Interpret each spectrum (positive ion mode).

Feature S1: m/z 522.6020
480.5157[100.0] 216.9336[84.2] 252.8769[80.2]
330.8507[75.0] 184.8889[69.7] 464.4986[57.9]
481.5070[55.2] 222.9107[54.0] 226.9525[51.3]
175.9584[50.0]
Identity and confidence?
Tentative composition C36H76N+. This scan alone may not settle the call. RT = 12.5 min

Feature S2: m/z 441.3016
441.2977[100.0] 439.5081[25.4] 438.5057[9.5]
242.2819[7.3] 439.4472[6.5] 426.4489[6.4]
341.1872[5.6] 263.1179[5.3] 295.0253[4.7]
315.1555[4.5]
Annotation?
Tentative composition C26H42NaO4+. This scan alone may not settle the call. RT = 12.0 min

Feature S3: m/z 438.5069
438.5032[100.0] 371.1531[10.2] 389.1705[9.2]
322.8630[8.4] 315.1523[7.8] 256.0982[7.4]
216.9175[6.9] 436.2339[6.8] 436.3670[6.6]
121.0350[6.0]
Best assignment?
Tentative composition C30H64N+. This scan alone may not settle the call. RT = 11.8 min

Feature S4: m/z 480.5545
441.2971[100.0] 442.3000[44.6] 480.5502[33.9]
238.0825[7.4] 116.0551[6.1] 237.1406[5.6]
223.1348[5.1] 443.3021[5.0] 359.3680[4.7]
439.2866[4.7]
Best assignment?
Tentative composition C33H70N+. This scan alone may not settle the call. Some main peaks are unassigned, so the spectrum may be mixed. RT = 11.0 min

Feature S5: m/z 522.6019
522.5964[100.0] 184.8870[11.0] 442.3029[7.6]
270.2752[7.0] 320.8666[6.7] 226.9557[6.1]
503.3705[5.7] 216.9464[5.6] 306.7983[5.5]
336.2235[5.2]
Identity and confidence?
Tentative composition C36H76N+. This scan alone may not settle the call. RT = 10.9 min

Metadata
Sample origin: Cyanobacteria
Mass spectrometer: maXis
Preparation in this study: Cyanobacterial extracts fractionated in 96-well plates, analyzed by LC-ESI-qToF MS/MS on a maXis instrument.
This injection: method: LC-ESI-qToF MS/MS, maXis
Data set: Cyanobacteria
Accession: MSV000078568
